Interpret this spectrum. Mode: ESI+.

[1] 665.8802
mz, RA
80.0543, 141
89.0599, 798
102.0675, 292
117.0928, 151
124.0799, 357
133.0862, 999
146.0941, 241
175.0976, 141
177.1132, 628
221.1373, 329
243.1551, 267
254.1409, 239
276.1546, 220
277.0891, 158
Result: By mass alone: 89.0599 C4H9O2+. Possible markers: 89.0599 (polyethylene glycol unit). RT = 4.1 min

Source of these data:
Organism or sample type: Homo sapiens
Instrument: impact
Sample metadata: clinical group: healthy; material: feces; extract: ethanol-water (9:1); time: day 12; method: C18 reverse phase, ESI positive, Maxis Impact HD
Data set: Malawi Legume Study
Tags: Stool, metabolomics
